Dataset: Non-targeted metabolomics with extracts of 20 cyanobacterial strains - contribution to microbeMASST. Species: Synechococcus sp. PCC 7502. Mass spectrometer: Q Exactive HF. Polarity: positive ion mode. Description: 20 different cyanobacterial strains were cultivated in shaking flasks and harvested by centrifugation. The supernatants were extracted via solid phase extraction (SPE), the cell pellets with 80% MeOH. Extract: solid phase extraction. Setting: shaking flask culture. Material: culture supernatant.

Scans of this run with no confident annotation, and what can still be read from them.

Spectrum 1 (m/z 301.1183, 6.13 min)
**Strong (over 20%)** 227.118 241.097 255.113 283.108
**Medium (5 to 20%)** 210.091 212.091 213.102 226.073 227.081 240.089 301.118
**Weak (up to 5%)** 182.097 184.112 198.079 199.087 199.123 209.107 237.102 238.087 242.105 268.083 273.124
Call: Ion C16H17N2O4+, likely [M+H]+ of C16H16N2O4; structure open.
Ranked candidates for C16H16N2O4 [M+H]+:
  C=CC1=C(C)C(=CC2=NC(=O)C(CCC(=O)O)=C2C)NC1=O, p=0.14
  none of these, p=0.86
Peaks:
  m/z 210.091 C14H12NO+ loss of C2H5NO3
  m/z 213.102 C13H13N2O+ loss of C3H4O3
  m/z 227.081 C13H11N2O2+ loss of C3H6O2
  m/z 227.118 C14H15N2O+ loss of C2H2O3
  m/z 241.097 C14H13N2O2+ loss of C2H4O2
  m/z 255.113 C15H15N2O2+ loss of CH2O2
  m/z 301.118 C16H17N2O4+ (precursor)

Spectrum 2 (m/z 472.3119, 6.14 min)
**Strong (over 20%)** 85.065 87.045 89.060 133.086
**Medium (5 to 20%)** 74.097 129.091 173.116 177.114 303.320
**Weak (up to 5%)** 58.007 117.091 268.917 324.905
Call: [M+NH4]+ of C21H42O10; best candidate, uncertain: C=CCOCCOCCOCCOCCOCCOCCOCCOCCOCCO.
Ranked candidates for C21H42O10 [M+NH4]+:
  C=CCOCCOCCOCCOCCOCCOCCOCCOCCOCCO, p=0.61
  none of these, p=0.39
Peaks:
  m/z 85.065 C5H9O+
  m/z 87.045 C4H7O2+
  m/z 89.060 C4H9O2+
  m/z 117.091 C6H13O2+
  m/z 129.091 C7H13O2+
  m/z 133.086 C6H13O3+
  m/z 177.114 C8H17O4+

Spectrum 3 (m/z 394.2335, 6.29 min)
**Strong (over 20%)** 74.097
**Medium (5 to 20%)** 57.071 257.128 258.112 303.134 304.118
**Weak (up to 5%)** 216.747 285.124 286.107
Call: Fragments with one fitting formula: 74.097 C4H12N+. Candidate ion formulas, none certain: C20H32N3O5+ (33% of fragment height). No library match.

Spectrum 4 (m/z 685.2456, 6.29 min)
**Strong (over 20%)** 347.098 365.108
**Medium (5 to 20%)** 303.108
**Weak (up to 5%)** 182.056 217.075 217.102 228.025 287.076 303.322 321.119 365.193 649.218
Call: Tentative composition C32H35F6N4O6+. This ion alone may not settle the call.
Peaks:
  m/z 303.108 C12H14F3N4O2+
  m/z 347.098 C13H14F3N4O4+

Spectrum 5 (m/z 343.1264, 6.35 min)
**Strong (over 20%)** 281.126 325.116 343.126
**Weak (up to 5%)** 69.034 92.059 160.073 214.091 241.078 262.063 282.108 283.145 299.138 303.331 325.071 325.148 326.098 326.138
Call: Composition C16H20N2NaO5+; not identified further. This ion alone may not settle the call.

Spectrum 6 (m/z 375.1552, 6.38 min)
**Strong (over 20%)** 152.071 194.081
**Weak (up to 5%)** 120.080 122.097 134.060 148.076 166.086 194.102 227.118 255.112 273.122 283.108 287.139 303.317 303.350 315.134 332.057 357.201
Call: Ion C19H23N2O6+, likely [M+H]+ of C19H22N2O6; structure open.
Ranked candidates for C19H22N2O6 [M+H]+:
  Cc1c(C=O)[nH]c(Cc2[nH]c(C=O)c(C)c2CCC(=O)O)c1CCC(=O)O, p=0.46
  Cc1c(Cc2[nH]c(C=O)c(CCC(=O)O)c2C)[nH]c(C=O)c1CCC(=O)O (in silico), p=0.03
  none of these, p=0.51
Peaks:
  m/z 122.097 C8H12N+
  m/z 152.071 C8H10NO2+
  m/z 194.081 C10H12NO3+ loss of C9H11NO3

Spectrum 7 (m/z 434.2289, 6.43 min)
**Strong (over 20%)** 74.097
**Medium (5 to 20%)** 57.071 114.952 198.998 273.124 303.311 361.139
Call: Fragments with one fitting formula: 74.097 C4H12N+. Candidate ion formulas, none certain: C18H38NNaO7P+ (56% of fragment height). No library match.

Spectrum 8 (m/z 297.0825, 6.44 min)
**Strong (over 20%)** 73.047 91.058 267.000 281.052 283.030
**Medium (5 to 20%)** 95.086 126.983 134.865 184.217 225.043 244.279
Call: Likely iron adduct ion: FeC10H25O4S+.

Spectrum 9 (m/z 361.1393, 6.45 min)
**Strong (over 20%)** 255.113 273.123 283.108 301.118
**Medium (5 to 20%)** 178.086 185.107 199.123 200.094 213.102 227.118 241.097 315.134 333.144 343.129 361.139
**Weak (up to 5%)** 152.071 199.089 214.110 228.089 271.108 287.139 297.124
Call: Ion C18H21N2O6+, likely [M+H]+ of C18H20N2O6; structure open.

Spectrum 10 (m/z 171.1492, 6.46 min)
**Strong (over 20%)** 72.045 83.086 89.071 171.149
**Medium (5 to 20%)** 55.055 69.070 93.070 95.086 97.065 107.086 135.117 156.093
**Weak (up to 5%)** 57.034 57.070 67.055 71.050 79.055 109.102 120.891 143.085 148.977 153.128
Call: Ion C9H19N2O+, likely [M+H]+ of C9H18N2O; structure open.
Ranked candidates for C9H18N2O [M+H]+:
  3-Cyclohexyl-1,1-dimethylurea, CN(C)C(=O)NC1CCCCC1, p=0.48
  none of these, p=0.52
Peaks:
  m/z 55.055 C4H7+ loss of C5H12N2O
  m/z 69.070 C5H9+ loss of C4H10N2O
  m/z 72.045 C3H6NO+ loss of C6H13N
  m/z 83.086 C6H11+ loss of C3H8N2O
  m/z 89.071 C3H9N2O+ loss of C6H10
  m/z 93.070 C7H9+ loss of C2H10N2O
  m/z 95.086 C7H11+ loss of C2H8N2O
  m/z 97.065 C6H9O+ loss of C3H10N2
  m/z 107.086 C8H11+ loss of CH8N2O
  m/z 171.149 C9H19N2O+ (precursor)

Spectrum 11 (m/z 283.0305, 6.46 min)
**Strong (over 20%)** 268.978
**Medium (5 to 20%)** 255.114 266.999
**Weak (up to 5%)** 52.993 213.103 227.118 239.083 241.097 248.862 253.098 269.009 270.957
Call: Reads as inorganic or metal-containing ion.

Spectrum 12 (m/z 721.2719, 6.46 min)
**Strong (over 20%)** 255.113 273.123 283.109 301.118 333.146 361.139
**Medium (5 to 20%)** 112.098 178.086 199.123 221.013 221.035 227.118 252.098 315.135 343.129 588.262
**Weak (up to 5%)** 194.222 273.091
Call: Tentative composition C36H41N4O12+. This ion alone may not settle the call.

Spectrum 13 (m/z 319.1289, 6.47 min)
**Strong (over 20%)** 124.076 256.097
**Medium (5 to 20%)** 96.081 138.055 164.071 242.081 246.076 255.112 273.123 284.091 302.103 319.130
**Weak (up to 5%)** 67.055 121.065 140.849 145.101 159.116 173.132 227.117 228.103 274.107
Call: Ion C16H19N2O5+, likely [M+H]+ of C16H18N2O5; structure open.
Peaks:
  m/z 96.081 C6H10N+
  m/z 124.076 C7H10NO+ loss of C9H9NO4
  m/z 138.055 C7H8NO2+ loss of C9H11NO3
  m/z 145.101 C11H13+ loss of C5H6N2O5
  m/z 164.071 C9H10NO2+ loss of C7H9NO3
  m/z 228.103 C14H14NO2+ loss of C2H5NO3
  m/z 256.097 C15H14NO3+ loss of CH5NO2
  m/z 273.123 C15H17N2O3+ loss of CH2O2
  m/z 302.103 C16H16NO5+ loss of NH3
  m/z 319.130 C16H19N2O5+ (precursor)

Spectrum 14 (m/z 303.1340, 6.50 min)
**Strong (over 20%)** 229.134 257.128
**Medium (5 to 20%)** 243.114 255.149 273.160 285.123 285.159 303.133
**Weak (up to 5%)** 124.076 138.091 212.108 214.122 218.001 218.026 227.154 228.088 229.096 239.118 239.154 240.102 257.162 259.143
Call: Ion C16H19N2O4+, likely [M+H]+ of C16H18N2O4; structure open.
Ranked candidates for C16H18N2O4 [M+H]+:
  C=CC1=C(C)C(=CC2=C(C)C(CCC(=O)O)C(=O)N2)NC1=O, p=0.10
  CCC1=C(C)C(=O)NC1=CC1=NC(=O)C(CCC(=O)O)=C1C (in silico), p=0.07
  none of these, p=0.83
Peaks:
  m/z 212.108 C14H14NO+ loss of C2H5NO3
  m/z 229.134 C14H17N2O+ loss of C2H2O3
  m/z 243.114 C14H15N2O2+ loss of C2H4O2
  m/z 257.128 C15H17N2O2+ loss of CH2O2
  m/z 303.133 C16H19N2O4+ (precursor)

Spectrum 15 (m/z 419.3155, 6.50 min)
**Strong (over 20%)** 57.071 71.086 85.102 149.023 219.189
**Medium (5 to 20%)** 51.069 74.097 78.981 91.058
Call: Fragments with one fitting formula: 149.023 C8H5O3+, 85.102 C6H13+, 71.086 C5H11+. Commonly read as 149.023 (phthalate), though other structures fit. No formula scored well. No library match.

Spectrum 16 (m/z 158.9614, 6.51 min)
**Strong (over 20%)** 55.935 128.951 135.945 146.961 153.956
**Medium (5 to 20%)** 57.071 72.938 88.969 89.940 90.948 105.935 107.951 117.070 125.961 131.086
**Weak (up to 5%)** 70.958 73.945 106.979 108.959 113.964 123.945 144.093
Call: Reads as inorganic or metal-containing ion.

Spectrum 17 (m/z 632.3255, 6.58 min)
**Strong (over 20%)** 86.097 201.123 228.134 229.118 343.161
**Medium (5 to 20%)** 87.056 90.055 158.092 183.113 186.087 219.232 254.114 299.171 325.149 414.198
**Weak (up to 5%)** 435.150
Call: Fragments with one fitting formula: 158.092 C6H12N3O2+, 90.055 C3H8NO2+, 87.056 C3H7N2O+, 86.097 C5H12N+. Commonly read as 86.097 (leucine or isoleucine immonium), though other structures fit. No formula scored well. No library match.

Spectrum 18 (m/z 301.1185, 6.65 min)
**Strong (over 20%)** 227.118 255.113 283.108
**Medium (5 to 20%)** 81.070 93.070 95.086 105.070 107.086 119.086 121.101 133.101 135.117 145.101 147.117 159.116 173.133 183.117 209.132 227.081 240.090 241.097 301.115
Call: Ion C16H17N2O4+, likely [M+H]+ of C16H16N2O4; structure open.
Peaks:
  m/z 81.070 C6H9+
  m/z 93.070 C7H9+
  m/z 95.086 C7H11+
  m/z 105.070 C8H9+ loss of C8H8N2O4
  m/z 107.086 C8H11+ loss of C8H6N2O4
  m/z 119.086 C9H11+ loss of C7H6N2O4
  m/z 121.101 C9H13+ loss of C7H4N2O4
  m/z 133.101 C10H13+ loss of C6H4N2O4
  m/z 145.101 C11H13+ loss of C5H4N2O4
  m/z 173.133 C13H17+ loss of C3N2O4
  m/z 183.117 C14H15+ loss of C2H2N2O4
  m/z 227.081 C13H11N2O2+ loss of C3H6O2
  m/z 227.118 C14H15N2O+ loss of C2H2O3
  m/z 240.090 C14H12N2O2+•
  m/z 241.097 C14H13N2O2+ loss of C2H4O2
  m/z 255.113 C15H15N2O2+ loss of CH2O2
  m/z 283.108 C16H15N2O3+ loss of H2O

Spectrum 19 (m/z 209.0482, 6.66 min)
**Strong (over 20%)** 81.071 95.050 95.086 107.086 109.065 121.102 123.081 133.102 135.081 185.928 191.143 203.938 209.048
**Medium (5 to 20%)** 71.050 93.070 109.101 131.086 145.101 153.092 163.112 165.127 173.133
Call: Reads as inorganic or metal-containing ion. This scan alone may not settle the call.

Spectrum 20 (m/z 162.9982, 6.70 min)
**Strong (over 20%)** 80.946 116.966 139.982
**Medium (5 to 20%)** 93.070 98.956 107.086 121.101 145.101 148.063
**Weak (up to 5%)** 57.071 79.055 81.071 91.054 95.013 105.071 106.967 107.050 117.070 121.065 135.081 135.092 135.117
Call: Reads as inorganic or metal-containing ion.

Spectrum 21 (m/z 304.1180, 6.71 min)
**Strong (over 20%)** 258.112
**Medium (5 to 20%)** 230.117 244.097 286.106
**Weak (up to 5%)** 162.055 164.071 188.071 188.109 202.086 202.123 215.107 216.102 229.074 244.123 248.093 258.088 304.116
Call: Composition C16H18NO5+; not identified further.

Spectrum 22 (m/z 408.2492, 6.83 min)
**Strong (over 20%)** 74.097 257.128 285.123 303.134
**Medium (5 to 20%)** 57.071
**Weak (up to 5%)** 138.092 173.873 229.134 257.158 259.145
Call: Tentative composition C21H34N3O5+. This ion alone may not settle the call.
